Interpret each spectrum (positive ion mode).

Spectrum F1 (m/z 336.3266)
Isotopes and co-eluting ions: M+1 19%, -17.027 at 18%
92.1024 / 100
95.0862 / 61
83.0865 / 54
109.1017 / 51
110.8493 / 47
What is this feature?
Best ion formula, uncertain: C22H42NO+. A better scan would help confirm this. Estimated probability 0.80. It comes off at 109 s. Collision energy 30.
Annotated peaks: 83.0865 = C6H11+; 95.0862 = C7H11+; 109.1017 = C8H13+

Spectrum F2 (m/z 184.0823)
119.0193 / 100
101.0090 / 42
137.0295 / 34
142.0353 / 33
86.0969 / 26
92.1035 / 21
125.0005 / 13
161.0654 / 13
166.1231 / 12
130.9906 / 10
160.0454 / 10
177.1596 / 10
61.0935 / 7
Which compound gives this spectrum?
Probably not a sample metabolite as such: magnesium adduct ion, MgC7H14NO3+. Estimated probability 0.67. It comes off at 110 s. Collision energy 30.

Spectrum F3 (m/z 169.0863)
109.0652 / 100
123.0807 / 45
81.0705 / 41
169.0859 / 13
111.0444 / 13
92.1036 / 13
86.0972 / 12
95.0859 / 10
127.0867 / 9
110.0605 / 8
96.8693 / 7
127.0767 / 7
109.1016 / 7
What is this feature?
Losses from the precursor: CH2O2 to 123.0807, C2H4O2 to 109.0652. Small ions: 127.0767 C7H11O2+, 111.0444 C6H7O2+, 110.0605 C6H8NO+, 109.1016 C8H13+, 109.0652 C7H9O+, 95.0859 C7H11+, 81.0705 C6H9+. No confident formula. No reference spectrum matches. The spectrum may be mixed. It comes off at 110 s. Collision energy 30.

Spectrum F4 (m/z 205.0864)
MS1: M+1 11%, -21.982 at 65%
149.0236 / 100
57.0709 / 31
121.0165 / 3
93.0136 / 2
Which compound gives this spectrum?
Best ion formula, uncertain: C12H13O3+. Estimated probability 0.75. It comes off at 111 s. Collision energy 30.
Annotated peaks: 57.0709 = C4H9+ (loss of C8H4O3); 149.0236 = C8H5O3+ (loss of C4H8)
Structure candidates for C12H14O4 [M+H-H2O]+, most likely first: 30% Diethyl phthalate, CCOC(=O)c1ccccc1C(=O)OCC; 5% Monobutyl phthalate, CCCCOC(=O)c1ccccc1C(=O)O; 65% none of these

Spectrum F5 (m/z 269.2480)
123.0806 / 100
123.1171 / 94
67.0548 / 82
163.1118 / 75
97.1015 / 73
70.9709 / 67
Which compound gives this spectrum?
Best ion formula, uncertain: C17H33O2+. Estimated probability 0.51. The spectrum may be mixed. It comes off at 112 s. Collision energy 30.
Annotated peaks: 67.0548 = C5H7+; 97.1015 = C7H13+ (loss of C10H20O2); 123.0806 = C8H11O+ (loss of C9H22O); 123.1171 = C9H15+ (loss of C8H18O2)
Structure candidates for C17H32O2 [M+H]+, most likely first: 12% CC1(O)CCC(C(C)(C)C2CCC(C)(O)CC2)CC1; 88% none of these

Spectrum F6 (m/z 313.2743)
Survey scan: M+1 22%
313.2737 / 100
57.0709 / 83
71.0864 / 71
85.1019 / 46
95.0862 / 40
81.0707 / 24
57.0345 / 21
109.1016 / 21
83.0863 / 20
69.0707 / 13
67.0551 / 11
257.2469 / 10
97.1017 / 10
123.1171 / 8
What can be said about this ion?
Likely the lipid MG 16:0 (C19H38O4, [M+H-H2O]+). Estimated probability 0.84. It comes off at 113 s. Collision energy 30.
Annotated peaks: 57.0345 = C3H5O+; 57.0709 = C4H9+; 67.0551 = C5H7+; 69.0707 = C5H9+; 71.0864 = C5H11+; 81.0707 = C6H9+; 83.0863 = C6H11+; 85.1019 = C6H13+; 95.0862 = C7H11+; 97.1017 = C7H13+; 109.1016 = C8H13+; 123.1171 = C9H15+ (loss of C10H22O3); 313.2737 = C19H37O3+ precursor

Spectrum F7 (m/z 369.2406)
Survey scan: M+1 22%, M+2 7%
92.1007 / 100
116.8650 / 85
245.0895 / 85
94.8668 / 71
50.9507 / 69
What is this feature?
Ion formula C19H38KO4+; adduct and structure open. This ion alone may not settle the call. Some main peaks are unassigned, so the spectrum may be mixed. It comes off at 114 s. Collision energy 30.

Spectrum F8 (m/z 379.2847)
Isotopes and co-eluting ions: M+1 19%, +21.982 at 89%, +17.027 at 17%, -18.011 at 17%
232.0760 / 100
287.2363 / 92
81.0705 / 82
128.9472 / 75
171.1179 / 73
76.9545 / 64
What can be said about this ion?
Best ion formula, uncertain: C23H39O4+. A better scan would help confirm this. It comes off at 115 s. Collision energy 30.

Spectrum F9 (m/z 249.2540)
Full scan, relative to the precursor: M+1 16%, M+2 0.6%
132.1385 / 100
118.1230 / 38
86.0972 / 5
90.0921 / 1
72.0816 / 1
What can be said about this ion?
Small ions: 132.1385 C7H18NO+, 118.1230 C6H16NO+. No confident formula. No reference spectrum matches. It comes off at 115 s. Collision energy 30.

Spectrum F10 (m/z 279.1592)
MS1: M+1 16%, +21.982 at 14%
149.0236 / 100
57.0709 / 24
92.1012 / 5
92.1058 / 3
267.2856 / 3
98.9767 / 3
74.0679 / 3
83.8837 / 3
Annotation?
[M+H]+ of C16H22O4; best candidate, uncertain: MEHP, CCCCC(CC)COC(=O)c1ccccc1C(=O)O. Class: Benzene and substituted derivatives. Estimated probability 0.53. It comes off at 116 s. Collision energy 30.
Annotated peaks: 57.0709 = C4H9+; 149.0236 = C8H5O3+ (loss of C8H18O)
Structure candidates for C16H22O4 [M+H]+, most likely first: 53% MEHP, CCCCC(CC)COC(=O)c1ccccc1C(=O)O; 8% Dibutyl phthalate, CCCCOC(=O)c1ccccc1C(=O)OCCCC; 6% Octyl hydrogen phthalate, CCCCCCCCOC(=O)c1ccccc1C(=O)O; 4% Diisobutyl phthalate, CC(C)COC(=O)c1ccccc1C(=O)OCC(C)C; 29% none of these

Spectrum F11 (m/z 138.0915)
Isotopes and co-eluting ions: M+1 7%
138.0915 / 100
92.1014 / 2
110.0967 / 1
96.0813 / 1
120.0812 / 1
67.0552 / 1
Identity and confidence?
C8H12NO+; most likely C8H11NO as [M+H]+. No structure assigned. Estimated probability 0.71. It comes off at 117 s. Collision energy 30.
Annotated peaks: 67.0552 = C5H7+ (loss of C3H5NO); 96.0813 = C6H10N+ (loss of C2H2O); 110.0967 = C7H12N+ (loss of CO); 120.0812 = C8H10N+ (loss of H2O); 138.0915 = C8H12NO+ precursor
Structure candidates for C8H11NO [M+H]+, most likely first: 14% 1,2,3,4,5,6-hexahydro-7H-cyclopenta[b]pyridin-7-one, O=C1CCC2=C1NCCC2; 5% 6-ethenylidene-5-methylpiperidin-2-one, C=C=C1NC(=O)CCC1C; 4% 2-(aziridin-1-yl)cyclohex-3-en-1-one, O=C1CCC=CC1N1CC1; 77% none of these

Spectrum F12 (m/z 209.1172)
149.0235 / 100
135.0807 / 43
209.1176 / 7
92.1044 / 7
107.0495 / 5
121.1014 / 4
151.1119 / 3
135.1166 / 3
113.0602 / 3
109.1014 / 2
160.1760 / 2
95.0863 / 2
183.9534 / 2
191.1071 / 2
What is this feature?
Ion formula C12H17O3+; adduct and structure open. Possibly formed in the source. Some main peaks are unassigned, so the spectrum may be mixed. The spectrum may be mixed. It comes off at 117 s. Collision energy 30.

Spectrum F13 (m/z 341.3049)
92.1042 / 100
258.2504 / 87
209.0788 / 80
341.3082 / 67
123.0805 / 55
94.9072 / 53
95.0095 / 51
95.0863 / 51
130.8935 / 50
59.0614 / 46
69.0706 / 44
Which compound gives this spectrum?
Best ion formula, uncertain: C21H41O3+. Some main peaks are unassigned, so the spectrum may be mixed. The spectrum may be mixed. It comes off at 118 s. Collision energy 30.

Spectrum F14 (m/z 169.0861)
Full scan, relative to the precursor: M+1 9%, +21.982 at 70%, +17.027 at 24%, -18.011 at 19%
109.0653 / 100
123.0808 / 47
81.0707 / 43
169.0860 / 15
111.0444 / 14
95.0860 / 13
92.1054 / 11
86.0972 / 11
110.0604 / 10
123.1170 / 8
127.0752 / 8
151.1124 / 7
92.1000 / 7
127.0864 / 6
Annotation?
Losses from the precursor: CH2O2 to 123.0808, C2H4O2 to 109.0653, C2H2O3 to 95.0860. Small ions: 111.0444 C6H7O2+, 110.0604 C6H8NO+, 109.0653 C7H9O+, 95.0860 C7H11+, 81.0707 C6H9+. No confident formula. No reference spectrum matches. It comes off at 120 s. Collision energy 30.

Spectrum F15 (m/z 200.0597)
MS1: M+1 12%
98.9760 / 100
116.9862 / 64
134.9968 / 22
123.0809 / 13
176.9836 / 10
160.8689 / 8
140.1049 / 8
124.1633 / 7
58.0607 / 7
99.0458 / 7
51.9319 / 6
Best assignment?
Probably not a sample metabolite as such: calcium adduct ion, CaC7H14NO3+. Estimated probability 0.78. It comes off at 121 s. Collision energy 30.

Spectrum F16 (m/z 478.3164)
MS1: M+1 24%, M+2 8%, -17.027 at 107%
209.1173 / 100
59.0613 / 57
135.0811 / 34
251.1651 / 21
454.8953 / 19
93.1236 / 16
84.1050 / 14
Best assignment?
Ion formula C27H44NO6+; adduct and structure open. A better scan would help confirm this. It comes off at 122 s. Collision energy 30.

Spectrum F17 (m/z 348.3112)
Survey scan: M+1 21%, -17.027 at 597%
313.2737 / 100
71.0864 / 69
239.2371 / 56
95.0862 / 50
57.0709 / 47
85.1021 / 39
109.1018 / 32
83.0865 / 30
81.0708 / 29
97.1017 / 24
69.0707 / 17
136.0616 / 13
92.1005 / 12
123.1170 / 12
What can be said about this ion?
Ion formula C19H42NO4+; adduct and structure open. Estimated probability 1.00. It comes off at 123 s. Collision energy 30.
Annotated peaks: 57.0709 = C4H9+; 69.0707 = C5H9+; 71.0864 = C5H11+; 81.0708 = C6H9+; 83.0865 = C6H11+; 85.1021 = C6H13+; 95.0862 = C7H11+; 97.1017 = C7H13+; 109.1018 = C8H13+; 123.1170 = C9H15+

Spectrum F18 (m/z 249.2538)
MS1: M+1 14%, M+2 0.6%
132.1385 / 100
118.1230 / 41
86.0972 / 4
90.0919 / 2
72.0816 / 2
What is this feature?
Small ions: 132.1385 C7H18NO+, 118.1230 C6H16NO+. No confident formula. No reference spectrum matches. It comes off at 124 s. Collision energy 30.

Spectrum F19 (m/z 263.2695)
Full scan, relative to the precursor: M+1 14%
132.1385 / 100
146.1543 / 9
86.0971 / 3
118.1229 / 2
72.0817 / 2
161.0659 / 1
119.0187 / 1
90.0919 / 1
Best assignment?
The ion at 132.1385 would be the monomer if this is a proton-bound dimer. Small ions: 146.1543 C8H20NO+, 132.1385 C7H18NO+. No confident formula. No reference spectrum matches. It comes off at 124 s. Collision energy 30.

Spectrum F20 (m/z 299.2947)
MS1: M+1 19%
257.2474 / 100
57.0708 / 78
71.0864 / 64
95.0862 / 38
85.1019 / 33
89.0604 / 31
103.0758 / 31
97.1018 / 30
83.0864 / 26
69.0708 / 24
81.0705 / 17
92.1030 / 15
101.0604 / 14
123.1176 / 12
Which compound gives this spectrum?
C19H39O2+; most likely C19H38O2 as [M+H]+. No structure assigned. Estimated probability 0.94. It comes off at 124 s. Collision energy 30.
Annotated peaks: 57.0708 = C4H9+; 69.0708 = C5H9+; 71.0864 = C5H11+; 81.0705 = C6H9+; 83.0864 = C6H11+; 85.1019 = C6H13+; 95.0862 = C7H11+; 97.1018 = C7H13+; 101.0604 = C5H9O2+ (loss of C14H30); 103.0758 = C5H11O2+ (loss of C14H28); 123.1176 = C9H15+ (loss of C10H24O2)

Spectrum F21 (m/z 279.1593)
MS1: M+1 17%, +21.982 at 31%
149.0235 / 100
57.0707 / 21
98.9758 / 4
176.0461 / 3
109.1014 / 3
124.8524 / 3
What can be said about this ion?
[M+H]+ of C16H22O4; best candidate, uncertain: MEHP, CCCCC(CC)COC(=O)c1ccccc1C(=O)O. Class: Benzene and substituted derivatives. Estimated probability 0.54. It comes off at 125 s. Collision energy 30.
Annotated peaks: 57.0707 = C4H9+; 149.0235 = C8H5O3+ (loss of C8H18O)
Structure candidates for C16H22O4 [M+H]+, most likely first: 54% MEHP, CCCCC(CC)COC(=O)c1ccccc1C(=O)O; 8% Dibutyl phthalate, CCCCOC(=O)c1ccccc1C(=O)OCCCC; 6% Octyl hydrogen phthalate, CCCCCCCCOC(=O)c1ccccc1C(=O)O; 4% Diisobutyl phthalate, CC(C)COC(=O)c1ccccc1C(=O)OCC(C)C; 28% none of these

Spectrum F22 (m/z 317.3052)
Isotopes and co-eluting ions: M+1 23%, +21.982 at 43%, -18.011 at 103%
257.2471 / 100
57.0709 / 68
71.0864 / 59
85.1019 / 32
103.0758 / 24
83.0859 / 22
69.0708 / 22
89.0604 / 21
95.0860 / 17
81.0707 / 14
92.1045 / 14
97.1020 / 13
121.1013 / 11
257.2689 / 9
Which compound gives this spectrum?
Best ion formula, uncertain: C19H41O3+. Estimated probability 0.53. It comes off at 125 s. Collision energy 30.
Annotated peaks: 57.0709 = C4H9+; 69.0708 = C5H9+; 71.0864 = C5H11+; 81.0707 = C6H9+; 83.0859 = C6H11+; 85.1019 = C6H13+; 95.0860 = C7H11+; 97.1020 = C7H13+; 103.0758 = C5H11O2+; 121.1013 = C9H13+ (loss of C10H28O3)

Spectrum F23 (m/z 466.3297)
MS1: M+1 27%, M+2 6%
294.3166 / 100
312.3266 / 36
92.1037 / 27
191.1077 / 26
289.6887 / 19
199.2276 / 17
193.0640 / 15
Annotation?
C23H49NO6P+; most likely C23H48NO6P as [M+H]+. No structure assigned. Estimated probability 0.92. It comes off at 125 s. Collision energy 30.
Annotated peaks: 191.1077 = C12H15O2+; 193.0640 = C7H14O4P+; 294.3166 = C20H40N+ (loss of C3H9O6P)
Structure candidates for C23H48NO6P [M+H]+, most likely first: 12% CCCCCCCCC=CCCCCCCCCNCCOP(=O)(O)OCC(O)CO (in silico); 5% CCCCCCCCC=CCCCCCCCCC(CN)OP(=O)(O)OCC(O)CO; 83% none of these

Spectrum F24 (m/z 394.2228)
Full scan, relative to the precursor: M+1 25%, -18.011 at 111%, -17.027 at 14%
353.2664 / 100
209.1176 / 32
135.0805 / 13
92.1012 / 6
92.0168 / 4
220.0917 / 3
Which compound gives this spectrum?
Ion formula C21H32NO6+; adduct and structure open. Some main peaks are unassigned, so the spectrum may be mixed. It comes off at 125 s. Collision energy 30.

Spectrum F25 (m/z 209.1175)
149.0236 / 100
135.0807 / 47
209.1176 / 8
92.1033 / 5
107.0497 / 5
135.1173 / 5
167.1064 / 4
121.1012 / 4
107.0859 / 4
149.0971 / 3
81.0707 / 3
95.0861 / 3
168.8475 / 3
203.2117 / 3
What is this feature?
Ion formula C12H17O3+; adduct and structure open. Possibly formed in the source. Some main peaks are unassigned, so the spectrum may be mixed. The spectrum may be mixed. It comes off at 126 s. Collision energy 30.

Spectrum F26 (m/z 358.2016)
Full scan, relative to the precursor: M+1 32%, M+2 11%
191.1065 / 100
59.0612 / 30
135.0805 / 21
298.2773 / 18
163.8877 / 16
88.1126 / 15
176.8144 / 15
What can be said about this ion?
Ion formula C21H28NO4+; adduct and structure open. It comes off at 126 s. Collision energy 30.

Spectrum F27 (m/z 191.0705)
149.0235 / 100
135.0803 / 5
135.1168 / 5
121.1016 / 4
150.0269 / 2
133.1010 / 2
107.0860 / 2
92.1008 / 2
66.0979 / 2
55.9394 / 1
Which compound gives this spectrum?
Ion formula C11H11O3+; adduct and structure open. A better scan would help confirm this. Estimated probability 0.97. The spectrum may be mixed. It comes off at 128 s. Collision energy 30.
Annotated peaks: 135.0803 = C9H11O+ (loss of C2O2); 149.0235 = C8H5O3+ (loss of C3H6)
Structure candidates for C11H12O4 [M+H-H2O]+, most likely first: 36% 2-propoxycarbonylbenzoic acid, CCCOC(=O)c1ccccc1C(=O)O; 64% none of these

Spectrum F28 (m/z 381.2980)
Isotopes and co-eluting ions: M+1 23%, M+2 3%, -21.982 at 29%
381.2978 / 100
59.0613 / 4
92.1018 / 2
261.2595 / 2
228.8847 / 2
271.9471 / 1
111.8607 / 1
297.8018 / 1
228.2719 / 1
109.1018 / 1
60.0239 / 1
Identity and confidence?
Ion formula C21H42NaO4+; adduct and structure open. This ion alone may not settle the call. It comes off at 129 s. Collision energy 30.

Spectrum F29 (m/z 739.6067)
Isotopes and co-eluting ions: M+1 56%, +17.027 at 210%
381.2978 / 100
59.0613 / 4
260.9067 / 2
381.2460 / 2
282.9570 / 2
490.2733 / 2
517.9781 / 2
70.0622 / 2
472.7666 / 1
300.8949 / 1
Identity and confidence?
Ion formula C42H84NaO8+; adduct and structure open. This ion alone may not settle the call. It comes off at 130 s. Collision energy 30.

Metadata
Organism or sample type: Homo sapiens
MS platform: Thermo Q Exactive Orbitrap
Material: melanoma cells
Method: positive ion mode, C18 reversed phase
Extract: methanol
Strain: A375
Run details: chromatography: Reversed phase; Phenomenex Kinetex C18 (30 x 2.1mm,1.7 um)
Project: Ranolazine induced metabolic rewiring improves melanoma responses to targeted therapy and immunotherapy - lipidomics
